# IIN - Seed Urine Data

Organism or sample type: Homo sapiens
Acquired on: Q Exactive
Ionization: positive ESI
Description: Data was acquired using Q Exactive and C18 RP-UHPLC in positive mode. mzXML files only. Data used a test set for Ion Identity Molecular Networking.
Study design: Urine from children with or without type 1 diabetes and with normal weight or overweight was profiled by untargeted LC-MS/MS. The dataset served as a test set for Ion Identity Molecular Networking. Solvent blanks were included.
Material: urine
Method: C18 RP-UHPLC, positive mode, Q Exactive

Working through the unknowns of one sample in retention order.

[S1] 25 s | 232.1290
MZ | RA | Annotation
70.0654 | 11 | C4H8N+
72.0810 | 25 | C4H10N+
84.0808 | 93 | C5H10N+
118.0862 | 26 | C5H12NO2+
127.0865 | 50 | C6H11N2O+
128.0705 | 100 | C6H10NO2+
173.0921 | 66 | C7H13N2O3+ loss of C2H5NO
187.1075 | 22 | C8H15N2O3+ loss of CH3NO
197.0920 | 9 | C9H13N2O3+ loss of H2O + NH3
215.1026 | 34 | C9H15N2O4+ loss of NH3
Annotation: [M+H]+ of C9H17N3O4; best candidate, uncertain: N-acetylhomocitrulline, CC(=O)NC(CCCCNC(N)=O)C(=O)O. Confidence 0.56.
Possible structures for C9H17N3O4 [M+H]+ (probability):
N-acetylhomocitrulline, CC(=O)NC(CCCCNC(N)=O)C(=O)O 0.56
6-acetamido-2-(carbamoylamino)hexanoic acid, CC(=O)NCCCCC(NC(N)=O)C(=O)O 0.04
something else 0.40

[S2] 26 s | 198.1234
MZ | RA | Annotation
114.0661 | 100 | C4H8N3O+ loss of C5H8O
121.0759 | 6 | C7H9N2+ loss of C2H7NO2
135.0914 | 6 | C8H11N2+ loss of CH5NO2
152.0819 | 5 | C7H10N3O+ loss of C2H6O
156.0641 | 15 | 
163.0865 | 13 | C9H11N2O+ loss of H2O + NH3
171.0875 | 46 | 
181.0971 | 11 | C9H13N2O2+ loss of NH3
181.1331 | 8 | 
198.1238 | 37 | precursor
Annotation: Likely formula C9H15N3O2 ([M+H]+, ion C9H16N3O2+). Confidence 0.82.

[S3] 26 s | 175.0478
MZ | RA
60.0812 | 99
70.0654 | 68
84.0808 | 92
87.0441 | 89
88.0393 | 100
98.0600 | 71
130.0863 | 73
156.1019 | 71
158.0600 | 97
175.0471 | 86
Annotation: Tentative composition C7H8N2NaO2+. This ion alone may not settle the call.

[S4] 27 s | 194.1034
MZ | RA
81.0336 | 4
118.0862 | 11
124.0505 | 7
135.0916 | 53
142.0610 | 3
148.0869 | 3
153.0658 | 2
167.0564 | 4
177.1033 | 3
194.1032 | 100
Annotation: Likely formula C8H11N5O ([M+H]+, ion C8H12N5O+).

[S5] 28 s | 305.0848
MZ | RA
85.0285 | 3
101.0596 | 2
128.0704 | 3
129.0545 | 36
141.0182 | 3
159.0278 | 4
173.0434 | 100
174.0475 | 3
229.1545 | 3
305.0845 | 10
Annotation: Tentative composition C12H17O9+. A better scan would help confirm this.

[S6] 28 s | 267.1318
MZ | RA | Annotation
85.0284 | 32 | C4H5O2+
100.0756 | 59 | C5H10NO+
114.0661 | 20 | 
124.0392 | 83 | C6H6NO2+
144.1018 | 22 | C7H14NO2+
154.0475 | 28 | C5H9NNaO3+
169.1334 | 20 | C9H17N2O+ loss of C2H3NaO3
203.0790 | 21 | 
208.0603 | 48 | 
267.1319 | 100 | precursor
Annotation: Tentative composition C11H20N2NaO4+. This ion alone may not settle the call. Confidence 0.72.

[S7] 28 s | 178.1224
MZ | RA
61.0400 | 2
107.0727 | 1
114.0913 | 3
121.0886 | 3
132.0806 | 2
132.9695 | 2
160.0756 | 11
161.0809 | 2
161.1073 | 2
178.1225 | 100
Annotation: Likely formula C11H15NO ([M+H]+, ion C11H16NO+).

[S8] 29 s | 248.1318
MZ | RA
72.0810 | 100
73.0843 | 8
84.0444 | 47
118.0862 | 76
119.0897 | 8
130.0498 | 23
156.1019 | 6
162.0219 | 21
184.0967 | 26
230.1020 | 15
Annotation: [M+H]+ of C10H18N2O5; best candidate, uncertain: gamma-glutamylvaline, CC(C)C(NC(=O)CCC(N)C(=O)O)C(=O)O. The selected precursor is its M+1 isotope peak. Confidence 0.62.

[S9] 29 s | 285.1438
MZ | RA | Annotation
84.0808 | 18 | C5H10N+
112.0504 | 65 | 
128.0705 | 15 | C6H10NO2+
130.0862 | 9 | C6H12NO2+
151.0614 | 8 | 
152.0653 | 7 | 
154.0610 | 87 | 
180.1017 | 100 | C10H14NO2+
225.1232 | 23 | C11H17N2O3+ (*N=C1CC(O)(CO)CC(NC=CC)=C1OC)
285.1449 | 13 | precursor
Annotation: Likely Palythene, CC=CNC1=C(OC)C(=NCC(=O)O)CC(O)(CO)C1 (C13H20N2O5, [M+H]+). Likely class: Carboxylic acids and derivatives. A better scan would help confirm this. Confidence 0.71.
Possible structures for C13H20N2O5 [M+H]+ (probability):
Palythene, CC=CNC1=C(OC)C(=NCC(=O)O)CC(O)(CO)C1 0.71
something else 0.29

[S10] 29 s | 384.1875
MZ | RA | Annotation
110.0712 | 44 | C5H8N3+
156.0767 | 100 | C6H10N3O2+
164.0818 | 42 | C8H10N3O+
208.0717 | 15 | C9H10N3O3+
225.0981 | 52 | C9H13N4O3+
235.0825 | 22 | C10H11N4O3+
252.0724 | 27 | C9H10N5O4+
253.0938 | 15 | C10H13N4O4+
366.1769 | 29 | C16H24N5O5+ loss of H2O
384.1875 | 17 | precursor
Annotation: [M+H]+ of C16H25N5O6; a weak lead is CC(C)CC(NC(=O)C(Cc1cnc[nH]1)NC(=O)C(N)CC(=O)O)C(=O)O or something close to it. Confidence 0.51.

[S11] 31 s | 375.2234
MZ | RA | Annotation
84.0808 | 36 | C5H10N+
86.0965 | 15 | C5H12N+
114.0661 | 19 | C4H8N3O+
129.1021 | 100 | C6H13N2O+
130.0499 | 17 | C5H8NO3+
147.0763 | 24 | C5H11N2O3+
198.1238 | 19 | C9H16N3O2+
226.1187 | 29 | C10H16N3O3+
244.1290 | 18 | C10H18N3O4+
375.2242 | 21 | precursor
Annotation: [M+H]+ of C16H30N4O6; a weak lead is Asp-Lys-Ile, CCC(C)C(NC(=O)C(CCCCN)NC(=O)C(N)CC(=O)O)C(=O)O or something close to it. Confidence 0.51.

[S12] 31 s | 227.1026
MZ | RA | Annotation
70.0654 | 31 | C4H8N+
84.0444 | 43 | C4H6NO+
84.0808 | 4 | C5H10N+
110.0712 | 3 | 
114.0661 | 100 | 
116.0705 | 73 | C5H10NO2+
163.0860 | 3 | 
181.0969 | 14 | C9H13N2O2+ loss of CH2O2
209.0919 | 12 | C10H13N2O3+ loss of H2O
227.1028 | 18 | precursor
Annotation: Likely formula C10H14N2O4 ([M+H]+, ion C10H15N2O4+). Likely class: Carboxylic acids and derivatives. Confidence 0.76.

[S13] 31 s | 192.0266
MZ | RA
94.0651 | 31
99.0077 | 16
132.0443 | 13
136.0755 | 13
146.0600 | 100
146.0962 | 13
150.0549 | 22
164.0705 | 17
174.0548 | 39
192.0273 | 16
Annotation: Ion formula C7H7NNaO4+; adduct and structure open. This ion alone may not settle the call.

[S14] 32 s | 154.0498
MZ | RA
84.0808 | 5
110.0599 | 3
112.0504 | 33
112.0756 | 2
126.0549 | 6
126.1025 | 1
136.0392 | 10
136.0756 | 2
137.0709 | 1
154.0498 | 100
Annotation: Likely formula C7H7NO3 ([M+H]+, ion C7H8NO3+).

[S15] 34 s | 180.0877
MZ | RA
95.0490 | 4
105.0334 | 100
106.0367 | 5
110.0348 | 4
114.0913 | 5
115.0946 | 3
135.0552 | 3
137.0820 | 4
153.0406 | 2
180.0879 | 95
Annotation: Likely formula C7H9N5O ([M+H]+, ion C7H10N5O+).

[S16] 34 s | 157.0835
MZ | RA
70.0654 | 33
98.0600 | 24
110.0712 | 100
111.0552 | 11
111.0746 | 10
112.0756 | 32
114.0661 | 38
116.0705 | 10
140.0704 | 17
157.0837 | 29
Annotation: Fragments with one fitting formula: 116.0705 C5H10NO2+, 114.0661 C4H8N3O+, 112.0756 C6H10NO+, 111.0552 C5H7N2O+, 110.0712 C5H8N3+, 98.0600 C5H8NO+. Often a marker: 110.0712 (histidine immonium); isomers are possible.

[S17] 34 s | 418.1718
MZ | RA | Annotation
110.0712 | 46 | C5H8N3+
114.0661 | 17 | C4H8N3O+
156.0767 | 100 | C6H10N3O2+
164.0817 | 38 | C8H10N3O+
207.0872 | 11 | C9H11N4O2+
208.0717 | 14 | C9H10N3O3+
225.0981 | 47 | C9H13N4O3+
235.0823 | 18 | C10H11N4O3+
253.0927 | 11 | C10H13N4O4+
400.1610 | 17 | C19H22N5O5+ loss of H2O
Annotation: [M+H]+ of C19H23N5O6; a weak lead is NC(CC(=O)O)C(=O)NC(Cc1cnc[nH]1)C(=O)NC(Cc1ccccc1)C(=O)O or something close to it. Confidence 0.52.
Possible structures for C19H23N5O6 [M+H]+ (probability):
NC(CC(=O)O)C(=O)NC(Cc1cnc[nH]1)C(=O)NC(Cc1ccccc1)C(=O)O 0.26
something else 0.74

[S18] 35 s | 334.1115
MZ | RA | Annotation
60.0812 | 10 | C3H10N+
85.0285 | 44 | C4H5O2+
86.0964 | 9 | C5H12N+
114.0662 | 8 | C4H8N3O+
137.0596 | 30 | C8H9O2+
157.0834 | 7 | C6H14NaO3+
173.0808 | 6 | C8H13O4+
202.0697 | 100 | C7H9N5NaO+
203.0678 | 7 | 
334.1122 | 29 | precursor
Annotation: Likely formula C12H17N5O5 ([M+Na]+, ion C12H17N5NaO5+). Confidence 0.74.
Possible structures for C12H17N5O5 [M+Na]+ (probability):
N2,N2-Dimethylguanosine, CN(C)c1nc2c(ncn2C2OC(CO)C(O)C2O)c(=O)[nH]1 0.23
something else 0.77

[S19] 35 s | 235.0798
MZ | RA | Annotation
84.0808 | 31 | C5H10N+
85.0285 | 100 | C4H5O2+
86.0318 | 50 | 
87.0324 | 55 | 
107.0491 | 21 | 
130.0861 | 17 | C6H12NO2+
175.0857 | 26 | 
188.0739 | 83 | 
198.0757 | 30 | 
235.0801 | 49 | precursor
Annotation: Likely formula C8H12N4O3 ([M+Na]+, ion C8H12N4NaO3+). This ion alone may not settle the call. Confidence 0.79.

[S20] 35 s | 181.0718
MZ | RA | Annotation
105.0334 | 14 | 
106.0368 | 2 | 
108.0554 | 2 | C5H6N3+ loss of C2H3NO2
110.0711 | 3 | C5H8N3+ loss of C2HNO2
135.0662 | 3 | C6H7N4+ loss of CH2O2
137.0821 | 7 | C6H9N4+ loss of CO2
138.0660 | 7 | C6H8N3O+ loss of HNCO
138.0914 | 2 | 
163.0613 | 2 | C7H7N4O+ loss of H2O
181.0718 | 100 | precursor
Annotation: Ion formula C7H9N4O2+; adduct and structure open. Likely class: Imidazopyrimidines. Confidence 1.00.

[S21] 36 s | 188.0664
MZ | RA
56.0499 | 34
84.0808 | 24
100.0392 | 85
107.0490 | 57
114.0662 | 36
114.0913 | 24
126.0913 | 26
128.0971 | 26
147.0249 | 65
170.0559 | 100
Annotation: Ion formula C6H10N3O4+; adduct and structure open.

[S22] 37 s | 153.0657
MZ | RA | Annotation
57.0703 | 5 | C4H9+ loss of C3N2O2
84.0808 | 5 | 
95.0127 | 9 | C5H3O2+ loss of C2H6N2
96.0443 | 29 | C5H6NO+ loss of C2H3NO
97.0476 | 3 | 
109.0759 | 8 | C6H9N2+ loss of CO2
110.0599 | 4 | C6H8NO+ loss of HNCO
125.0708 | 18 | C6H9N2O+ loss of CO
126.0548 | 5 | C6H8NO2+ loss of HCN
153.0657 | 100 | precursor
Annotation: [M+H]+ of C7H8N2O2; best candidate, uncertain: N1-Methyl-2-pyridone-5-carboxamide, Cn1cc(C(N)=O)ccc1=O. Likely class: Pyridines and derivatives. Confidence 0.52.
Possible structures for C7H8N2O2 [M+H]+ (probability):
N1-Methyl-2-pyridone-5-carboxamide, Cn1cc(C(N)=O)ccc1=O 0.52
something else 0.48

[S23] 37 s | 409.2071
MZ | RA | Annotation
84.0808 | 34 | C5H10N+
107.0490 | 11 | C7H7O+
120.0807 | 17 | C8H10N+
129.1021 | 100 | C6H13N2O+
130.0498 | 22 | C5H8NO3+
147.0764 | 26 | C5H11N2O3+
198.1237 | 17 | C9H16N3O2+
226.1187 | 29 | C10H16N3O3+
231.0689 | 11 | C16H9NO+•
244.1292 | 13 | C10H18N3O4+
Annotation: [M+H]+ of C19H28N4O6; a weak lead is Asp-Lys-Phe, NCCCCC(NC(=O)C(N)CC(=O)O)C(=O)NC(Cc1ccccc1)C(=O)O or something close to it. Likely class: Polypeptides. Confidence 0.59.
Possible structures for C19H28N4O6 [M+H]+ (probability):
Asp-Lys-Phe, NCCCCC(NC(=O)C(N)CC(=O)O)C(=O)NC(Cc1ccccc1)C(=O)O 0.59
something else 0.41

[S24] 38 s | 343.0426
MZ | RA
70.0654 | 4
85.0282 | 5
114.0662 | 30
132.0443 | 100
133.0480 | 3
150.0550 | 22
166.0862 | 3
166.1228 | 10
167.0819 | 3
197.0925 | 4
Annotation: Fragments with one fitting formula: 114.0662 C4H8N3O+.

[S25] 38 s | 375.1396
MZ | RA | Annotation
61.0400 | 100 | 
70.0290 | 7 | C3H4NO+
84.0444 | 7 | C4H6NO+
86.0964 | 8 | C5H12N+
114.0661 | 4 | 
129.0657 | 9 | C5H9N2O2+
133.0606 | 26 | C4H9N2O3+
165.0548 | 5 | C9H9O3+
201.1232 | 6 | C9H17N2O3+
244.0925 | 12 | 
Annotation: [M+NH4]+ of C15H19NO9; a weak lead is COc1cc(NC(C)=O)ccc1OC1OC(C(=O)O)C(O)C(O)C1O or something close to it. Likely class: Organooxygen compounds. A better scan would help confirm this. Confidence 0.50.
Possible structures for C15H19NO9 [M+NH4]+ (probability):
COc1cc(NC(C)=O)ccc1OC1OC(C(=O)O)C(O)C(O)C1O 0.50
COc1ccc(NC(C)=O)cc1OC1OC(C(=O)O)C(O)C(O)C1O (in silico) 0.04
something else 0.46

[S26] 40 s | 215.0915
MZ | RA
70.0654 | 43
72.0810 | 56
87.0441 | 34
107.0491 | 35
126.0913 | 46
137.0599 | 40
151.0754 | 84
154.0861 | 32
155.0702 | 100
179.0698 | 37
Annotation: Mass differences fit 2 H2O to 179.0698, C2H4O2 to 155.0702, CH2O2 + H2O to 151.0754. Fragments with one fitting formula: 155.0702 C8H11O3+, 154.0861 C8H12NO2+, 107.0491 C7H7O+, 87.0441 C4H7O2+, 72.0810 C4H10N+, 70.0654 C4H8N+. Often a marker: 70.0654 (proline immonium); isomers are possible.

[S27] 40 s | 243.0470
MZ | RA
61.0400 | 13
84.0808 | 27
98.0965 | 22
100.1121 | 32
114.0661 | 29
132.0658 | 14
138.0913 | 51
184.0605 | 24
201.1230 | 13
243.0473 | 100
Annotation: No annotation.

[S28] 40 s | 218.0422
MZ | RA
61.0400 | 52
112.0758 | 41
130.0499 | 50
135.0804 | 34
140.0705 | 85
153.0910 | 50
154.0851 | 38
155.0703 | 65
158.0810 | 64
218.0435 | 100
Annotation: Tentative composition C9H9NNaO4+. This ion alone may not settle the call. Much of the strong signal is not assigned to this ion.

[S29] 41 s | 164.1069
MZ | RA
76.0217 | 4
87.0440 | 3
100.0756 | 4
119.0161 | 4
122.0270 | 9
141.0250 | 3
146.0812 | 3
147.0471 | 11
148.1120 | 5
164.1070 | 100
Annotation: Tentative composition C10H14NO+.

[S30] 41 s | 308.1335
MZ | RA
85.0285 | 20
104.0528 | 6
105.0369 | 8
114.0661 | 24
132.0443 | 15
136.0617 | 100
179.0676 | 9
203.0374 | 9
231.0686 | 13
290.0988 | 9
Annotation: Fragments with one fitting formula: 136.0617 C5H6N5+, 114.0661 C4H8N3O+, 85.0285 C4H5O2+. Often a marker: 136.0617 (protonated adenine); isomers are possible.
